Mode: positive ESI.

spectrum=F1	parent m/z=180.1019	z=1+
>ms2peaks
180.1020:999 (C10H14NO2+ (precursor))
162.0913:52 (C10H12NO+)
138.0914:138 (C8H12NO+)
136.1122:41 (C9H14N+)
134.0964:25 (C9H12N+)
133.1012:22
121.1013:22
121.0887:76
121.0650:29 (C8H9O+)
120.0809:115 (C8H10N+)
119.0855:31 (C9H11+)
116.0020:57
97.9914:69
56.9653:179
Call: The ion is C10H14NO2+. Eluted at 254 s.

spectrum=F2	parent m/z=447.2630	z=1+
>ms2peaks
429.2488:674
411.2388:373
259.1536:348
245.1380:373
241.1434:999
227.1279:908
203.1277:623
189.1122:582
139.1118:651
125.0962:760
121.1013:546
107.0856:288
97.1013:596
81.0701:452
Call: By mass alone: 107.0856 C8H11+, 97.1013 C7H13+, 81.0701 C6H9+. No confident formula. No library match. Eluted at 255 s.

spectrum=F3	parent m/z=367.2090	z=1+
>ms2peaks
367.2092:503 (C20H31O6+ (precursor))
331.1902:630 (C20H27O4+)
313.1791:563 (C20H25O3+)
295.1688:352 (C20H23O2+)
275.2003:999 (C18H27O2+)
182.1904:599
149.0963:485 (C10H13O+)
145.1013:349 (C11H13+)
133.1013:410
107.0855:537 (C8H11+)
95.0856:456 (C7H11+)
93.0700:463 (C7H9+)
81.0701:450 (C6H9+)
67.0547:342 (C5H7+)
Call: Ion formula probably C20H31O6+. This scan alone may not settle the call. Eluted at 255 s.

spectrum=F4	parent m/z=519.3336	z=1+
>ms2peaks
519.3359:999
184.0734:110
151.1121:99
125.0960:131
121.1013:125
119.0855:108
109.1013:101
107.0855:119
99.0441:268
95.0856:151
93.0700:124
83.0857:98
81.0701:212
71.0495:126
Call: By mass alone: 151.1121 C10H15O+, 119.0855 C9H11+, 109.1013 C8H13+, 107.0855 C8H11+, 95.0856 C7H11+, 93.0700 C7H9+, 83.0857 C6H11+, 81.0701 C6H9+, 71.0495 C4H7O+. Ranked ion formulas (unconfirmed): C29H48N2O4P+ (100% of fragment height). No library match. Eluted at 256 s.

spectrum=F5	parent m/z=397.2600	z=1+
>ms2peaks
257.2110:467 (C15H29O3+)
209.1173:999 (C12H17O3+)
183.1381:331 (C11H19O2+)
142.0266:214 (C6H6O4+•)
133.1012:266
125.0962:197 (C8H13O+)
121.1012:278
119.0857:225 (C9H11+)
109.1012:324 (C8H13+)
107.0856:334 (C8H11+)
99.0805:216 (C6H11O+)
95.0856:349 (C7H11+)
93.0700:307 (C7H9+)
81.0701:355 (C6H9+)
Call: Ion C22H37O6+, likely [M+H]+ of C22H36O6; structure open. Eluted at 256 s.

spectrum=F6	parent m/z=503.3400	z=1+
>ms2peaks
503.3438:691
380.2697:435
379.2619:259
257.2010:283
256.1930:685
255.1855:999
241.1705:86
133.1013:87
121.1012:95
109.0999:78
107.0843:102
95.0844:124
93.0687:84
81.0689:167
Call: No confident formula. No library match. Eluted at 257 s.

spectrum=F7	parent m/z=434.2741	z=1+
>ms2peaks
399.2381:753 (C21H35O7+)
245.1382:517 (C12H21O5+)
229.1434:448 (C12H21O4+)
227.1279:999 (C12H19O4+)
189.1122:486 (C9H17O4+)
173.1172:210 (C9H17O3+)
125.0961:542 (C8H13O+)
109.1013:546 (C8H13+)
107.0856:195 (C8H11+)
97.1013:317 (C7H13+)
95.0856:190 (C7H11+)
93.0699:161 (C7H9+)
81.0701:251 (C6H9+)
67.0546:293 (C5H7+)
Call: Ion C21H40NO8+, likely [M+NH4]+ of C21H36O8; structure open. Eluted at 258 s.

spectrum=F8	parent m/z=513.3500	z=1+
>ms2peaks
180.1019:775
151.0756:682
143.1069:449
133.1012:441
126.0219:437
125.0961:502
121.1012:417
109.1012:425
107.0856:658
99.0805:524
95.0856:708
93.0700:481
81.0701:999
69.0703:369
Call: By mass alone: 109.1012 C8H13+, 107.0856 C8H11+, 95.0856 C7H11+, 93.0700 C7H9+, 81.0701 C6H9+, 69.0703 C5H9+. No confident formula. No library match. Eluted at 258 s.

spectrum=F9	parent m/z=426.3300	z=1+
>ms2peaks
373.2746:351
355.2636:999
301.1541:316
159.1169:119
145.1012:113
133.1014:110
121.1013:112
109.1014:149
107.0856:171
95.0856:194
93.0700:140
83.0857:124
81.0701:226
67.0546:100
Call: By mass alone: 159.1169 C12H15+, 145.1012 C11H13+, 109.1014 C8H13+, 107.0856 C8H11+, 95.0856 C7H11+, 93.0700 C7H9+, 83.0857 C6H11+, 81.0701 C6H9+, 67.0546 C5H7+. No confident formula. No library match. Eluted at 258 s.

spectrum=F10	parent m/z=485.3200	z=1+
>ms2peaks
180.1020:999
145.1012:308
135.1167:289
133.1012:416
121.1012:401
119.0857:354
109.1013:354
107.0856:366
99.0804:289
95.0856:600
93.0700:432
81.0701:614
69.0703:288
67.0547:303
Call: By mass alone: 145.1012 C11H13+, 119.0857 C9H11+, 109.1013 C8H13+, 107.0856 C8H11+, 95.0856 C7H11+, 93.0700 C7H9+, 81.0701 C6H9+, 69.0703 C5H9+, 67.0547 C5H7+. Ranked ion formulas (unconfirmed): C25H45N2O7+ (100% of fragment height). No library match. Eluted at 258 s.

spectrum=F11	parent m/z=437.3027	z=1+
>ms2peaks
437.3009:435 (C24H41N2O5+ (precursor))
419.2890:101 (C24H39N2O4+)
339.2283:250 (C18H31N2O4+)
321.2170:112 (C18H29N2O3+)
276.1955:464 (C17H26NO2+)
267.2066:810 (C15H27N2O2+)
204.1748:999 (C14H22N+)
145.0843:167
144.0809:983 (C10H10N+)
125.0962:209 (C8H13O+)
107.0856:102 (C8H11+)
97.1012:199 (C7H13+)
84.0810:97 (C5H10N+)
81.0701:95 (C6H9+)
Call: Ion formula probably C24H41N2O5+. Eluted at 260 s.

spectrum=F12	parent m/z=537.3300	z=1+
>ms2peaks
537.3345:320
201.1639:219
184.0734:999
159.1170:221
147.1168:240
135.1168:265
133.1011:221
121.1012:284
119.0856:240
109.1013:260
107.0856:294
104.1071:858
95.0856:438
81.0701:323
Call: By mass alone: 159.1170 C12H15+, 147.1168 C11H15+, 119.0856 C9H11+, 109.1013 C8H13+, 107.0856 C8H11+, 104.1071 C5H14NO+, 95.0856 C7H11+, 81.0701 C6H9+. Possible markers: 104.1071 (choline). No confident formula. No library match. Eluted at 260 s.

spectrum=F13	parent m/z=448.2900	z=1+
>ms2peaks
413.2539:539 (C22H37O7+)
245.1383:999 (C12H21O5+)
243.1590:617 (C13H23O4+)
227.1279:875 (C12H19O4+)
189.1122:525 (C9H17O4+)
187.1329:419 (C10H19O3+)
133.1013:273
125.0962:525 (C8H13O+)
123.1169:442 (C9H15+)
107.0856:183 (C8H11+)
97.1012:276 (C7H13+)
93.0700:164 (C7H9+)
83.0857:196 (C6H11+)
81.0701:281 (C6H9+)
Call: Ion formula probably C22H42NO8+. Eluted at 260 s.

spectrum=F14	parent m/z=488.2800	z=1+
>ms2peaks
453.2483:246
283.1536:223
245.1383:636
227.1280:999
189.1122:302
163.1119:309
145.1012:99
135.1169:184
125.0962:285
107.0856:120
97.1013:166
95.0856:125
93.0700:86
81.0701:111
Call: By mass alone: 145.1012 C11H13+, 107.0856 C8H11+, 97.1013 C7H13+, 95.0856 C7H11+, 93.0700 C7H9+, 81.0701 C6H9+. No confident formula. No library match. Eluted at 260 s.

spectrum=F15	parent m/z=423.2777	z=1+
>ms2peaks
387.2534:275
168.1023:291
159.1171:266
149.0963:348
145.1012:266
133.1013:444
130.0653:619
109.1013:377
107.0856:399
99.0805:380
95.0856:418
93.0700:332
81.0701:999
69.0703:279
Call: By mass alone: 159.1171 C12H15+, 145.1012 C11H13+, 130.0653 C9H8N+, 109.1013 C8H13+, 107.0856 C8H11+, 95.0856 C7H11+, 93.0700 C7H9+, 81.0701 C6H9+, 69.0703 C5H9+. Possible markers: 130.0653 (indole methylene). No confident formula. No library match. Eluted at 261 s.

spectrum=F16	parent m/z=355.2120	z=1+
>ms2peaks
301.2155:84
189.1123:148 (C9H17O4+)
167.1068:999 (C10H15O2+)
149.0963:171 (C10H13O+)
133.1013:74
125.0962:122 (C8H13O+)
121.1012:162
119.0855:64 (C9H11+)
109.1012:73 (C8H13+)
107.0856:797 (C8H11+)
97.1013:85 (C7H13+)
95.0856:103 (C7H11+)
93.0700:113 (C7H9+)
81.0701:135 (C6H9+)
Call: Ion C19H31O6+, likely [M+H]+ of C19H30O6; structure open. Eluted at 261 s.

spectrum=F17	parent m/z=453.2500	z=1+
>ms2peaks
453.2455:978 (C24H37O8+ (precursor))
227.1277:665 (C12H19O4+)
163.1119:450 (C11H15O+)
145.1013:358 (C11H13+)
135.1168:491
125.0961:356 (C8H13O+)
121.1013:393
119.0856:355 (C9H11+)
109.1013:999 (C8H13+)
107.0856:490 (C8H11+)
95.0856:694 (C7H11+)
93.0700:432 (C7H9+)
81.0701:636 (C6H9+)
67.0546:390 (C5H7+)
Call: Ion formula probably C24H37O8+. Another ion of the same compound would help confirm this. Eluted at 262 s.

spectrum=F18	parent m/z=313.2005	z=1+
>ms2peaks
277.2159:256
189.1122:705 (C9H17O4+)
171.1019:136 (C9H15O3+)
125.0962:999 (C8H13O+)
121.1013:168
107.0856:283 (C8H11+)
97.1013:861 (C7H13+)
95.0856:124 (C7H11+)
93.0700:149 (C7H9+)
83.0857:292 (C6H11+)
81.0701:201 (C6H9+)
79.0545:123 (C6H7+)
67.0546:161 (C5H7+)
55.0548:205 (C4H7+)
Call: Ion formula probably C17H29O5+. Eluted at 262 s.

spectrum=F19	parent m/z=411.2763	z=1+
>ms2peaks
411.2730:999 (C23H39O6+ (precursor))
149.1326:104 (C11H17+)
133.1012:100
125.0962:130 (C8H13O+)
121.1012:116
109.1013:118 (C8H13+)
107.0856:183 (C8H11+)
97.1013:103 (C7H13+)
95.0856:195 (C7H11+)
93.0700:191 (C7H9+)
83.0857:105 (C6H11+)
81.0701:246 (C6H9+)
69.0703:96 (C5H9+)
67.0547:142 (C5H7+)
Call: Ion formula probably C23H39O6+. This scan alone may not settle the call. Eluted at 263 s.

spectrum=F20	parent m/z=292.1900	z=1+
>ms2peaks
292.1922:113 (C17H26NO3+ (precursor))
170.1541:370 (C10H20NO+)
168.1021:407 (C9H14NO2+)
153.1275:255 (C10H17O+)
151.1119:197 (C10H15O+)
135.1169:236
123.0441:999 (C7H7O2+)
109.1013:120 (C8H13+)
108.0809:127 (C7H10N+)
107.0857:151 (C8H11+)
95.0856:177 (C7H11+)
93.0700:131 (C7H9+)
81.0701:172 (C6H9+)
69.0703:132 (C5H9+)
Call: Tentatively N-[(3,4-dihydroxyphenyl)methyl]-8-methylnon-6-enamide, CC(C)C=CCCCCC(=O)NCc1ccc(O)c(O)c1 or a related isomer (C17H25NO3, [M+H]+). Eluted at 263 s.
Chance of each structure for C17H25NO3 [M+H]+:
N-[(3,4-dihydroxyphenyl)methyl]-8-methylnon-6-enamide, CC(C)C=CCCCCC(=O)NCc1ccc(O)c(O)c1, p=35%
something else, p=65%

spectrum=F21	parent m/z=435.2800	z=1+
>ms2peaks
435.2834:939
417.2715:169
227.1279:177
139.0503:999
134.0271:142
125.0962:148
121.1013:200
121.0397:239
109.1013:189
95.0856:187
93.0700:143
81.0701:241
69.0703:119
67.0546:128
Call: Mass differences fit H2O to 417.2715. By mass alone: 139.0503 C6H7N2O2+, 109.1013 C8H13+, 95.0856 C7H11+, 93.0700 C7H9+, 81.0701 C6H9+, 69.0703 C5H9+, 67.0546 C5H7+. No confident formula. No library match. Eluted at 263 s.

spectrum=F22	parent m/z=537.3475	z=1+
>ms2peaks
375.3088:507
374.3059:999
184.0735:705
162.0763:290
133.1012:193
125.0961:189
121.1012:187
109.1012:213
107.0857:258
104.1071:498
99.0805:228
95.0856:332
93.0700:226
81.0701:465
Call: By mass alone: 109.1012 C8H13+, 107.0857 C8H11+, 104.1071 C5H14NO+, 95.0856 C7H11+, 93.0700 C7H9+, 81.0701 C6H9+. Possible markers: 104.1071 (choline). No confident formula. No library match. Eluted at 264 s.

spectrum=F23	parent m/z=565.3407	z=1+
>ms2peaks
305.1849:52 (C17H25N2O3+)
291.1699:379 (C16H23N2O3+)
275.1752:91 (C16H23N2O2+)
273.1595:76 (C16H21N2O2+)
261.1599:126 (C15H21N2O2+)
257.1649:75 (C16H21N2O+)
247.1808:132 (C15H23N2O+)
245.1648:72 (C15H21N2O+)
180.1021:999 (C10H14NO2+)
150.0915:167 (C9H12NO+)
125.0962:51 (C8H13O+)
122.0965:320 (C8H12N+)
83.0857:52 (C6H11+)
81.0701:48 (C6H9+)
Call: Ion formula probably C32H45N4O5+. Eluted at 264 s.

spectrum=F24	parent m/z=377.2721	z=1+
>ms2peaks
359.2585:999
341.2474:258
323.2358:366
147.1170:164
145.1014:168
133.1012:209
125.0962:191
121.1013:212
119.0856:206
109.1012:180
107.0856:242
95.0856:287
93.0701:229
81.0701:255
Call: By mass alone: 147.1170 C11H15+, 145.1014 C11H13+, 119.0856 C9H11+, 109.1012 C8H13+, 107.0856 C8H11+, 95.0856 C7H11+, 93.0701 C7H9+, 81.0701 C6H9+. No confident formula. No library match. Eluted at 266 s.

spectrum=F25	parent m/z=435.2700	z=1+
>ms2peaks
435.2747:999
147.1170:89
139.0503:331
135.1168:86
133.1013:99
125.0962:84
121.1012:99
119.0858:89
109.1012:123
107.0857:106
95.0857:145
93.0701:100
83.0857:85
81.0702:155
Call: By mass alone: 147.1170 C11H15+, 139.0503 C6H7N2O2+, 119.0858 C9H11+, 109.1012 C8H13+, 107.0857 C8H11+, 95.0857 C7H11+, 93.0701 C7H9+, 83.0857 C6H11+, 81.0702 C6H9+. No confident formula. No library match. Eluted at 269 s.

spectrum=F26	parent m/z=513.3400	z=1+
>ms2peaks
180.1019:969
133.1013:417
125.0964:347 (C8H13O+)
121.1013:425
119.0857:412 (C9H11+)
109.1014:443 (C8H13+)
107.0856:494 (C8H11+)
105.0700:335 (C8H9+)
99.0806:442 (C6H11O+)
95.0856:740 (C7H11+)
93.0700:468 (C7H9+)
85.0650:335 (C5H9O+)
81.0701:999 (C6H9+)
67.0546:384 (C5H7+)
Call: Ion C28H49O8+, likely [M+H]+ of C28H48O8; structure open. Eluted at 269 s.

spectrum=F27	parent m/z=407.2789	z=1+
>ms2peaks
259.2062:197 (C18H27O+)
133.1012:160
131.1180:584
121.1012:154
119.0857:142 (C9H11+)
114.0915:999
109.1013:170 (C8H13+)
107.0856:179 (C8H11+)
99.0806:146 (C6H11O+)
95.0856:288 (C7H11+)
93.0700:169 (C7H9+)
81.0701:346 (C6H9+)
72.0811:230
67.0546:161 (C5H7+)
Call: The ion is C24H39O5+. Eluted at 269 s.

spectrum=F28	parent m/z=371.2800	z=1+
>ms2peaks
279.2313:437 (C18H31O2+)
147.1170:284 (C11H15+)
135.1169:359
133.1011:287
121.1012:428
109.1013:631 (C8H13+)
107.0855:445 (C8H11+)
99.0806:294 (C6H11O+)
95.0856:999 (C7H11+)
93.0700:418 (C7H9+)
83.0858:300 (C6H11+)
81.0701:980 (C6H9+)
69.0703:403 (C5H9+)
67.0546:661 (C5H7+)
Call: Ion C21H39O5+, likely [M+H]+ of C21H38O5; structure open. Eluted at 270 s.

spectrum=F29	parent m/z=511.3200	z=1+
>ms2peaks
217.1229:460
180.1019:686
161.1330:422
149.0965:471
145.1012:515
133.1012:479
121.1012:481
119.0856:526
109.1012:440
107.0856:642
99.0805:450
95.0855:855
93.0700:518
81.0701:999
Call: By mass alone: 161.1330 C12H17+, 149.0965 C10H13O+, 145.1012 C11H13+, 119.0856 C9H11+, 109.1012 C8H13+, 107.0856 C8H11+, 95.0855 C7H11+, 93.0700 C7H9+, 81.0701 C6H9+. Ranked ion formulas (unconfirmed): C27H47N2O5S+ (100% of fragment height). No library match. Eluted at 271 s.

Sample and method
Source: Homo sapiens
Mass spectrometer: Q Exactive
Preparation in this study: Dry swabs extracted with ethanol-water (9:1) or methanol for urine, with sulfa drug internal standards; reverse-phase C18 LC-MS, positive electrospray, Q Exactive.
Material: feces
Clinical group: healthy
Extract: ethanol-water (9:1)
Method: C18 positive ESI, Q Exactive
Title: Amerindians UrbanizationGradient
Accession: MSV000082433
